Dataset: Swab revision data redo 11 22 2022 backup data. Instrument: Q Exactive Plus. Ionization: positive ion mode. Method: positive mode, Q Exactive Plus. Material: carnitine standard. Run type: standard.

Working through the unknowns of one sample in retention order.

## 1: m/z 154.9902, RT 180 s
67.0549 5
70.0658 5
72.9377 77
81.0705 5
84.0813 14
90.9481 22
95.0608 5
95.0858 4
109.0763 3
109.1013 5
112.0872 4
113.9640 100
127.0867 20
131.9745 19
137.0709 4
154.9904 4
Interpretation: Reads as inorganic or metal-containing ion. (p = 0.80)

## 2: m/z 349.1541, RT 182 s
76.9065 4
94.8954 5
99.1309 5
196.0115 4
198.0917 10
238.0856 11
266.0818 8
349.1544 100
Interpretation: Best ion formula, uncertain: C21H21N2O3+. (p = 0.52)

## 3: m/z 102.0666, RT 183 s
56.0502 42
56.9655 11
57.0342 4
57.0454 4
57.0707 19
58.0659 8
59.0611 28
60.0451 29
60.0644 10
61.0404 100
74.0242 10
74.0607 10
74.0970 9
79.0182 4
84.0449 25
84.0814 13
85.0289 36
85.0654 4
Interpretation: Mass differences fit HNCO to 59.0611. Best ion formula, uncertain: C3H8N3O+. (p = 0.84)

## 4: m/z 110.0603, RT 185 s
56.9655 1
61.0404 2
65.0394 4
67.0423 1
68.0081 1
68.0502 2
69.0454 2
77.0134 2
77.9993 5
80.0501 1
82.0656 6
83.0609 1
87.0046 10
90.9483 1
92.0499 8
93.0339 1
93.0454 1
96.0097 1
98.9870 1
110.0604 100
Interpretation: Mass differences fit H2O to 92.0499, CO to 82.0656, C2H2O to 68.0502, CH3NO to 65.0394. Best ion formula, uncertain: C6H8NO+.

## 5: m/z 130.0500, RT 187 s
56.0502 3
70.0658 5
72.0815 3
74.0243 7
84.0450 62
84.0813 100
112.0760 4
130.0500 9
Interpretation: Mass differences fit CH2O2 to 84.0450. The ion is C5H8NO3+.

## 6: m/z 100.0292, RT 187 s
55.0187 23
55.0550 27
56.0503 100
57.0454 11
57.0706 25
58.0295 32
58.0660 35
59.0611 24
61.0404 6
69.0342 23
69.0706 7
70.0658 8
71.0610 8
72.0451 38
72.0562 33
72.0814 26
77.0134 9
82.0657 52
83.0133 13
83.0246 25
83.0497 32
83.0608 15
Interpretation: Low-mass fragments fit 83.0246 C3H3N2O+, 58.0295 C2H4NO+, 55.0187 C3H3O+. No confident formula. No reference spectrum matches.

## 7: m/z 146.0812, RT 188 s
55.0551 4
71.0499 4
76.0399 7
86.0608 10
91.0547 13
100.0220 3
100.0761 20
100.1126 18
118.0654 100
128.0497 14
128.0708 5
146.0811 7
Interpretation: Mass differences fit CH2O2 to 100.0761. C6H12NO3+; most likely C6H11NO3 as [M+H]+. No structure assigned.

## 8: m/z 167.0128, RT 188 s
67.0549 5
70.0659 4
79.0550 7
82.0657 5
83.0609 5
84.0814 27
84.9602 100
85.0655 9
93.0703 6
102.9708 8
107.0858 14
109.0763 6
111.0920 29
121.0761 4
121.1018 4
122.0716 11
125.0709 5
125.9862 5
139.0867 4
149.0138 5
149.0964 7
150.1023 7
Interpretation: No confident formula. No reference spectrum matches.

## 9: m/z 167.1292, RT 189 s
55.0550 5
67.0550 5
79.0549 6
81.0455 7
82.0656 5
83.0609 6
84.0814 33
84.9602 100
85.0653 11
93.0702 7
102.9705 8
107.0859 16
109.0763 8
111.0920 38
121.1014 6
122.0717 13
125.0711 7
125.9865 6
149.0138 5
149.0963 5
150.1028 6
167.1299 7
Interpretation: Mass differences fit C2H7N to 122.0717. The ion is C8H15N4+.

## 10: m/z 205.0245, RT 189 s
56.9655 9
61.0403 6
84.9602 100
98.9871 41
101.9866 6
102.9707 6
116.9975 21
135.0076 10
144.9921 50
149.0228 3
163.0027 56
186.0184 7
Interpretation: Best ion formula, uncertain: C9H5N2O4+. Possibly formed in the source. Much of the strong signal is not assigned to this ion.

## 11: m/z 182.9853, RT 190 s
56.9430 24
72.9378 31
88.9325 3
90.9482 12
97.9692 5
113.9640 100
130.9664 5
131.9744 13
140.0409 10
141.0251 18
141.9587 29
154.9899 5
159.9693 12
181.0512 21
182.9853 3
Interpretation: Likely iron adduct ion: FeC5H7N2O2+. (p = 0.91)

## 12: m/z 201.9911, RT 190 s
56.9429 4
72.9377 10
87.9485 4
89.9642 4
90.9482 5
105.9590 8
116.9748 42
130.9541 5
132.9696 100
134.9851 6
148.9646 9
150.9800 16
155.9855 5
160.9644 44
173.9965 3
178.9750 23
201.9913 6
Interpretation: Reads as inorganic or metal-containing ion. (p = 0.80)

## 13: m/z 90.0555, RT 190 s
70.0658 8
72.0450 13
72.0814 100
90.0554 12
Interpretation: Mass differences fit H2O to 72.0450. The ion is C3H8NO2+. Much of the strong signal is not assigned to this ion.

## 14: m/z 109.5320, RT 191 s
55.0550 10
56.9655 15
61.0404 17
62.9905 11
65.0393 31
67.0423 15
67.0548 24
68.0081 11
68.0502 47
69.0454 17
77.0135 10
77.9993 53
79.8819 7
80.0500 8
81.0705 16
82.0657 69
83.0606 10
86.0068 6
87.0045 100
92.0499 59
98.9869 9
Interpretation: No confident formula. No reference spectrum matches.

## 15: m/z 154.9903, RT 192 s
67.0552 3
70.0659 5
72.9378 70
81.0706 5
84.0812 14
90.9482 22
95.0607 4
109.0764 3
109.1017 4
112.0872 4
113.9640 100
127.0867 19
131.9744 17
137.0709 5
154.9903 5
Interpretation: Reads as inorganic or metal-containing ion. (p = 0.80)

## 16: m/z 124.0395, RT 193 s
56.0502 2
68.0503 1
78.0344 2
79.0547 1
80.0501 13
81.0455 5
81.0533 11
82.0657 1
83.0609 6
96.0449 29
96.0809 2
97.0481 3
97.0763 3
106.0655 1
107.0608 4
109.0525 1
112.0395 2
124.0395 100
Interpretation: Mass differences fit CO to 96.0449, CO2 to 80.0501. [M+H]+ of C6H5NO2, probably nicotinic acid, O=C(O)c1cccnc1. (p = 0.86).
Structure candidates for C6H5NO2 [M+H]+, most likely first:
0.86 nicotinic acid, O=C(O)c1cccnc1
0.14 not listed

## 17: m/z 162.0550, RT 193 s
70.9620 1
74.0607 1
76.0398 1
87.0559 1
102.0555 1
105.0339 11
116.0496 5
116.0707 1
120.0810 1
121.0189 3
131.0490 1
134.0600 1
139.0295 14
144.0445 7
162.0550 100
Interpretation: Mass differences fit H2O to 144.0445, CH2O2 to 116.0496. C9H8NO2+; most likely C9H7NO2 as [M+H]+. No structure assigned. (p = 0.96)

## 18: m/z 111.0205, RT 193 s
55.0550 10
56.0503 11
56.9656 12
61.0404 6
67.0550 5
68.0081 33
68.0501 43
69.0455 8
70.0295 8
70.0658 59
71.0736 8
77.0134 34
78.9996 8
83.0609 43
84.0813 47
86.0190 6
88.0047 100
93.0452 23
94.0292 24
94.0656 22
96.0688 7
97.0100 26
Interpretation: No confident formula. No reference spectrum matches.

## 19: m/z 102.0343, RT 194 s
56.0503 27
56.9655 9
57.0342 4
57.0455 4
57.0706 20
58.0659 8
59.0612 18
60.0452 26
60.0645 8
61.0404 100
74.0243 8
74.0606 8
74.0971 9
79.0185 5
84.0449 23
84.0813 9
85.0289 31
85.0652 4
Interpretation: No confident formula. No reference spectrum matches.

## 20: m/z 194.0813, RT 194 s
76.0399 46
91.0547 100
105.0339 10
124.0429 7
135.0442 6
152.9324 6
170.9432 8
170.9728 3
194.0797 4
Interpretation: [M+H]+ of C10H11NO3; a weak lead is Phenylacetylglycine, O=C(O)CNC(=O)Cc1ccccc1 or something close to it. (p = 0.52).
Structure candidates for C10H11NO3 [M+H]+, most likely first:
0.36 Phenylacetylglycine, O=C(O)CNC(=O)Cc1ccccc1
0.64 not listed

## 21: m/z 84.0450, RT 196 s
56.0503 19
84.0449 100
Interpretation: Mass differences fit CO to 56.0503. C4H6NO+; most likely C4H5NO as [M+H]+. No structure assigned. (p = 0.80)

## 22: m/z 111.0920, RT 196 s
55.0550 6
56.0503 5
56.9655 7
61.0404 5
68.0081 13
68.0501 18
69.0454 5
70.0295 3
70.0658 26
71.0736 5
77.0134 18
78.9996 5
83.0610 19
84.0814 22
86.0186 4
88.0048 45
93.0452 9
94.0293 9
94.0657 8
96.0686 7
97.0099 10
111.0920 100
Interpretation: Mass differences fit NH3 to 94.0657, HCN to 84.0814, C2H4 to 83.0610, C3H6 to 69.0454. The ion is C6H11N2+.
